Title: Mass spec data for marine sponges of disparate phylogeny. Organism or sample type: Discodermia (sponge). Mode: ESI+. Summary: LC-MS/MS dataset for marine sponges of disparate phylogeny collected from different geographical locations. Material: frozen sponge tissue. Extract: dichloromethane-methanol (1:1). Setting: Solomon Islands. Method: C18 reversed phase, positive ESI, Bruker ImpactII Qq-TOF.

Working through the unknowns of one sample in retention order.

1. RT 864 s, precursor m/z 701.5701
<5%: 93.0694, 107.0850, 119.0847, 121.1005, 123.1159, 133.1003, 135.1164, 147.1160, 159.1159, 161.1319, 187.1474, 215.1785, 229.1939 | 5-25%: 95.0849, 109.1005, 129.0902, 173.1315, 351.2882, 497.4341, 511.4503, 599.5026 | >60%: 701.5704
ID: The ion at 351.2882 would be the monomer if this is a proton-bound dimer. Ranked ion formulas (unconfirmed): C44H77O6+, score 0.52. If right, neutral C44H76O6, [M+H]+. If C44H77O6+: fragments: 599.5026 C39H67O4+, 511.4503 C35H59O2+, 497.4341 C34H57O2+, 351.2882 C22H39O3+, 229.1939 C17H25+, 215.1785 C16H23+, 187.1474 C14H19+, 173.1315 C13H17+, 161.1319 C12H17+, 159.1159 C12H15+, 147.1160 C11H15+, 135.1164 C10H15+, 133.1003 C10H13+, 129.0902 C7H13O2+, 123.1159 C9H15+, 121.1005 C9H13+, 119.0847 C9H11+, 109.1005 C8H13+, 107.0850 C8H11+, 95.0849 C7H11+, 93.0694 C7H9+.

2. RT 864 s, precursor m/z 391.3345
<5%: 69.0699 [C5H9+], 93.0695 [C7H9+], 97.1004 [C7H13+], 107.0849 [C8H11+], 109.1005 [C8H13+], 121.1010 [C9H13+], 123.1161 [C9H15+], 183.1161 [C14H15+], 237.1639 [C18H21+], 252.1864 [C19H24+•], 253.1936 [C19H25+], 345.3140 | 5-25%: 81.0695 [C6H9+], 83.0852 [C6H11+], 95.0852 [C7H11+], 157.1000 [C12H13+], 159.1159 [C12H15+], 251.1785 [C19H23+], 293.2243 [C22H29+ (loss of C7H14)], 389.2452, 389.3047 | >60%: 391.3349 [C29H43+ (precursor)]
ID: Best ion formula, uncertain: C29H43+. Confidence 0.51.

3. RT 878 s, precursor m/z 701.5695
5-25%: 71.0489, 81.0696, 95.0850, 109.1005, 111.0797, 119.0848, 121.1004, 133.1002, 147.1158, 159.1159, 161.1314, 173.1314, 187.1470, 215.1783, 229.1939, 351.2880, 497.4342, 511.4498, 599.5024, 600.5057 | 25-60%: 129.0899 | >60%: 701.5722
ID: Ranked ion formulas (unconfirmed): C44H77O6+, score 0.53. If right, neutral C44H76O6, [M+H]+. If C44H77O6+: assigned ions: 599.5024 C39H67O4+, 511.4498 C35H59O2+, 497.4342 C34H57O2+, 351.2880 C22H39O3+, 229.1939 C17H25+, 215.1783 C16H23+, 187.1470 C14H19+, 173.1314 C13H17+, 161.1314 C12H17+, 159.1159 C12H15+, 147.1158 C11H15+, 133.1002 C10H13+, 129.0899 C7H13O2+, 121.1004 C9H13+, 119.0848 C9H11+, 111.0797 C7H11O+, 109.1005 C8H13+, 95.0850 C7H11+, 81.0696 C6H9+, 71.0489 C4H7O+.

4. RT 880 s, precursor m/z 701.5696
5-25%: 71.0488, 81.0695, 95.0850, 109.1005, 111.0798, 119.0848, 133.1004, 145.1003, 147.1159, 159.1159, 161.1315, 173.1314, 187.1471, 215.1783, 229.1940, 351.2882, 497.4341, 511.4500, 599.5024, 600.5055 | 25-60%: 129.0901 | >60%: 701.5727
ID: Ranked ion formulas (unconfirmed): C44H77O6+, score 0.52. If right, neutral C44H76O6, [M+H]+. If C44H77O6+: assigned ions: 599.5024 C39H67O4+, 511.4500 C35H59O2+, 497.4341 C34H57O2+, 351.2882 C22H39O3+, 229.1940 C17H25+, 215.1783 C16H23+, 187.1471 C14H19+, 173.1314 C13H17+, 161.1315 C12H17+, 159.1159 C12H15+, 147.1159 C11H15+, 145.1003 C11H13+, 133.1004 C10H13+, 129.0901 C7H13O2+, 119.0848 C9H11+, 111.0798 C7H11O+, 109.1005 C8H13+, 95.0850 C7H11+, 81.0695 C6H9+, 71.0488 C4H7O+.

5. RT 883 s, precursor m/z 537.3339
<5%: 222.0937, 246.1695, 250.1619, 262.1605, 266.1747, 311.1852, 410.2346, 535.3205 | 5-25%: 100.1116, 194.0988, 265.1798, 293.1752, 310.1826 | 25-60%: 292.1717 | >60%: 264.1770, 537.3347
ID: Ranked ion formulas (unconfirmed): C29H49N2O5S+, score 0.23. Low-mass fragments fit 100.1116 C6H14N+.

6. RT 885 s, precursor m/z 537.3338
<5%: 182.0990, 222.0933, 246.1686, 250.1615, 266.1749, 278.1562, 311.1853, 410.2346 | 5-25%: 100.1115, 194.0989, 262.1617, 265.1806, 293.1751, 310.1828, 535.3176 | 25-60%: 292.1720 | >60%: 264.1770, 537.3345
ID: Ranked ion formulas (unconfirmed): C29H49N2O5S+, score 0.23. Low-mass fragments fit 100.1115 C6H14N+.

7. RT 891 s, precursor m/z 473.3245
<5%: 69.0696 [C5H9+], 81.0696, 109.1009 [C8H13+], 121.1010 [C9H13+], 127.0749, 135.1161 [C10H15+], 147.1158 [C11H15+], 163.1471, 233.2244 [C17H29+], 245.1526 [C16H21O2+], 316.2342, 331.2551 | 5-25%: 83.0854 [C6H11+], 93.0691 [C7H9+], 95.0851 [C7H11+], 107.0847 [C8H11+], 149.1314 [C11H17+], 191.1061 [C12H15O2+], 315.2313 [C21H31O2+], 347.2572 [C22H35O3+] | 25-60%: 330.2496 | >60%: 329.2464 [C22H33O2+]
ID: Best ion formula, uncertain: C29H45O5+. Confidence 0.79.

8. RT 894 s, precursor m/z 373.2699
<5%: 81.0691 [C6H9+], 91.0541 [C7H7+], 93.0694 [C7H9+], 95.0851 [C7H11+], 105.0691 [C8H9+], 107.0850 [C8H11+], 109.1002 [C8H13+], 119.0844 [C9H11+], 121.1003 [C9H13+], 123.1158 [C9H15+], 133.1003 [C10H13+], 135.1153 [C10H15+], 147.1156 [C11H15+], 272.2060, 285.2174 [C18H30NaO+ (loss of C4H8O2)], 313.2869, 355.2978 | 5-25%: 123.0411 [C5H8NaO2+], 125.0564 [C5H10NaO2+], 271.2024 [C17H28NaO+] | 25-60%: 111.0411 [C4H8NaO2+] | >60%: 373.2700 [C22H38NaO3+ (precursor)]
ID: C22H38NaO3+; most likely C22H38O3 as [M+Na]+. No structure assigned. Confidence 0.85.

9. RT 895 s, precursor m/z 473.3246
<5%: 109.0643 [C7H9O+], 109.1007 [C8H13+], 135.1157 [C10H15+], 145.1004 [C11H13+], 233.2259 [C17H29+] | 5-25%: 81.0695 [C6H9+], 83.0851 [C6H11+], 93.0697 [C7H9+], 95.0853 [C7H11+], 107.0850 [C8H11+], 121.1009 [C9H13+], 147.1162 [C11H15+], 149.1318 [C11H17+], 191.1061 [C12H15O2+], 245.1526 [C16H21O2+], 315.2301 [C21H31O2+], 316.2339, 330.2505, 348.2612, 452.3710 | 25-60%: 347.2567 [C22H35O3+] | >60%: 329.2462 [C22H33O2+]
ID: Best ion formula, uncertain: C29H45O5+. Confidence 0.79.

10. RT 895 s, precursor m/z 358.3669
5-25%: 74.0595 [C3H8NO+], 79.0544 [C6H7+], 81.0695 [C6H9+], 87.0436 [C4H7O2+], 91.0538, 93.0694 [C7H9+], 95.0850 [C7H11+], 105.0694, 107.0849 [C8H11+], 109.1008 [C8H13+], 111.0797 [C7H11O+], 121.1006 [C9H13+], 123.0795, 123.1157 [C9H15+], 135.1163 [C10H15+], 137.1325 [C10H17+], 163.1473 [C12H19+], 275.2724, 325.2881, 344.3013 | >60%: 343.2982, 358.3670 [C22H48NO2+ (precursor)]
ID: Best ion formula, uncertain: C22H48NO2+. This scan alone may not settle the call. Confidence 0.72.

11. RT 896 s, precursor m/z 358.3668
<5%: 67.0538 [C5H7+], 87.0437 [C4H7O2+], 149.1319 [C11H17+], 341.3028 | 5-25%: 74.0596 [C3H8NO+], 79.0540 [C6H7+], 81.0692 [C6H9+], 91.0539, 93.0693 [C7H9+], 95.0850 [C7H11+], 107.0848 [C8H11+], 109.1006 [C8H13+], 111.0795 [C7H11O+], 121.1006 [C9H13+], 123.0801, 123.1159 [C9H15+], 131.0853, 135.1159 [C10H15+], 275.2724, 325.2871 | >60%: 343.2985, 358.3669 [C22H48NO2+ (precursor)]
ID: C22H48NO2+; most likely C22H47NO2 as [M+H]+. No structure assigned. This scan alone may not settle the call. Confidence 0.71.

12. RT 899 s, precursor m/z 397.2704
<5%: 95.0850 [C7H11+], 105.0698 [C8H9+], 145.1004 [C11H13+], 175.1107 [C12H15O+], 379.3000, 381.3156, 395.2954 | 5-25%: 173.0952 [C12H13O+], 191.1062 [C12H15O2+] | >60%: 397.2705 [C24H38NaO3+ (precursor)]
ID: Best ion formula, uncertain: C24H38NaO3+. Confidence 0.51.

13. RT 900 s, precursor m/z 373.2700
<5%: 123.0414 [C5H8NaO2+], 145.1004 [C11H13+], 298.2599, 321.2568 | 5-25%: 81.0693 [C6H9+], 95.0850 [C7H11+], 105.0693 [C8H9+], 109.1008 [C8H13+], 111.0413 [C4H8NaO2+], 117.0693 [C9H9+], 119.0848 [C9H11+], 123.1161 [C9H15+], 125.0565 [C5H10NaO2+], 271.2022 [C17H28NaO+], 316.2710, 339.2678, 357.2779 | 25-60%: 91.0539 [C7H7+], 131.0847 [C10H11+], 297.2565 [C22H33+ (loss of H5NaO3)] | >60%: 315.2672 [C22H35O+ (loss of H3NaO2)], 373.2703 [C22H38NaO3+ (precursor)]
ID: C22H38NaO3+; most likely C22H38O3 as [M+Na]+. No structure assigned. This scan alone may not settle the call. Confidence 0.88.

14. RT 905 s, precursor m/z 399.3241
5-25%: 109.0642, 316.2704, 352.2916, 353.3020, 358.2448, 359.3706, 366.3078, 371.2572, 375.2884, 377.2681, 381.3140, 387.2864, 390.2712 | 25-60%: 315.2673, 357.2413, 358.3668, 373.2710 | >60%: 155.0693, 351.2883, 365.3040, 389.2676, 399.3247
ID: Best ion formula, uncertain: C27H43O2+. Much of the strong signal is not assigned to this ion.

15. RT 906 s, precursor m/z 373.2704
5-25%: 81.0694 [C6H9+], 105.0694 [C8H9+], 107.0486 [C7H7O+], 107.0849 [C8H11+], 109.0638 [C7H9O+], 111.0407 [C4H8NaO2+], 117.0690 [C9H9+], 121.1007 [C9H13+], 123.0802 [C8H11O+], 123.1164 [C9H15+], 125.0561 [C5H10NaO2+], 271.2020 [C17H28NaO+], 297.2567 [C22H33+ (loss of H5NaO3)], 316.2706 | 25-60%: 91.0539 [C7H7+], 95.0849 [C7H11+], 109.1004 [C8H13+], 131.0844 [C10H11+], 355.2627 | >60%: 315.2671 [C22H35O+ (loss of H3NaO2)], 371.2569, 373.2705 [C22H38NaO3+ (precursor)]
ID: C22H38NaO3+; most likely C22H38O3 as [M+Na]+. No structure assigned. This scan alone may not settle the call. Confidence 0.86.

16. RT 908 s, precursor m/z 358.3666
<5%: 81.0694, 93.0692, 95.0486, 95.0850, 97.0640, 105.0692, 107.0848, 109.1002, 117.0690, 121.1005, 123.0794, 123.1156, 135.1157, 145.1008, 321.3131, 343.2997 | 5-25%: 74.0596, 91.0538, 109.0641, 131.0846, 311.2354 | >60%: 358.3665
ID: C22H48NO2+; most likely C22H47NO2 as [M+H]+. No structure assigned.

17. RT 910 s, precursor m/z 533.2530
<5%: 471.2538 [C32H31N4+ (loss of CH2O3)], 486.2039, 487.2480 [C32H31N4O+ (loss of CH2O2)], 498.2042, 501.2245, 505.2577 [C32H33N4O2+ (loss of CO)], 506.2607, 514.2322, 517.2497, 518.2314 | 5-25%: 500.2196 [C32H28N4O2+•], 513.2275, 516.2468, 531.2378 | 25-60%: 515.2433 [C33H31N4O2+ (loss of H2O)] | >60%: 533.2533 [C33H33N4O3+ (precursor)]
ID: Best ion formula, uncertain: C33H33N4O3+. Confidence 0.60.

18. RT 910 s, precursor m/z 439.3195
<5%: 77.0385, 81.0693, 84.0884, 95.0849, 107.0849, 119.0852, 161.0946 [C11H13O+], 199.1470 [C15H19+], 217.1573 | 5-25%: 69.0696 [C5H9+], 91.0539 [C7H7+], 97.1008 [C7H13+], 139.1473 [C10H19+], 163.1110 [C11H15O+], 191.1058 [C12H15O2+], 245.1530 [C16H21O2+], 330.2502, 347.2572 [C22H35O3+ (loss of C7H8)] | 25-60%: 83.0853 [C6H11+], 93.0695 [C7H9+] | >60%: 329.2467 [C22H33O2+], 439.3199 [C29H43O3+ (precursor)]
ID: Best ion formula, uncertain: C29H43O3+. Confidence 0.85.

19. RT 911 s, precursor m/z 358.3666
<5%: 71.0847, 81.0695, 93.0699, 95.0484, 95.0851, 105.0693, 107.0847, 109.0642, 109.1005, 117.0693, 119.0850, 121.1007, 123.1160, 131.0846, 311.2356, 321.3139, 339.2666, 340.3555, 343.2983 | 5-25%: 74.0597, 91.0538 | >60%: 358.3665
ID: C22H48NO2+; most likely C22H47NO2 as [M+H]+. No structure assigned.

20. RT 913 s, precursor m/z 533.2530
<5%: 471.2522 [C32H31N4+ (loss of CH2O3)], 486.2039, 487.2496 [C32H31N4O+ (loss of CH2O2)], 498.2059, 499.2095 [C32H27N4O2+ (loss of CH6O)], 501.2237, 503.2415, 506.2624, 517.2507, 518.2321 | 5-25%: 500.2192 [C32H28N4O2+•], 505.2594 [C32H33N4O2+ (loss of CO)], 513.2274, 514.2320, 516.2462 | 25-60%: 515.2425 [C33H31N4O2+ (loss of H2O)], 531.2374 | >60%: 533.2531 [C33H33N4O3+ (precursor)]
ID: C33H33N4O3+; most likely C33H32N4O3 as [M+H]+. No structure assigned. This scan alone may not settle the call. Confidence 0.71.

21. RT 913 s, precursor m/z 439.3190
<5%: 77.0385 [C6H5+], 81.0694 [C6H9+], 95.0847, 109.1001 [C8H13+], 119.0851 [C9H11+], 121.1006, 144.0645, 161.0953 [C11H13O+], 199.1470 [C15H19+] | 5-25%: 69.0697 [C5H9+], 91.0538 [C7H7+], 97.1006 [C7H13+], 139.1474 [C10H19+], 163.1103 [C11H15O+], 191.1055 [C12H15O2+], 245.1523 [C16H21O2+], 330.2498, 347.2567 [C22H35O3+ (loss of C7H8)] | 25-60%: 83.0851 [C6H11+], 93.0694 [C7H9+] | >60%: 329.2464 [C22H33O2+], 439.3192 [C29H43O3+ (precursor)]
ID: Best ion formula, uncertain: C29H43O3+. Confidence 0.85.

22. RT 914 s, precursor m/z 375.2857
5-25%: 79.0541 [C6H7+], 81.0694 [C6H9+], 91.0541 [C7H7+], 93.0694 [C7H9+], 105.0693 [C8H9+], 107.0849 [C8H11+], 109.1005 [C8H13+], 119.0849 [C9H11+], 121.1003 [C9H13+], 123.0408 [C5H8NaO2+], 123.1158 [C9H15+], 135.1161 [C10H15+], 137.1316 [C10H17+], 149.1319 [C11H17+], 273.2179 [C17H30NaO+] | 25-60%: 95.0851 [C7H11+], 109.0640 [C7H9O+], 111.0412 [C4H8NaO2+], 125.0564 [C5H10NaO2+], 155.0692 [C8H11O3+], 373.2698 | >60%: 375.2859 [C22H40NaO3+ (precursor)]
ID: C22H40NaO3+; most likely C22H40O3 as [M+Na]+. No structure assigned. Confidence 0.76.
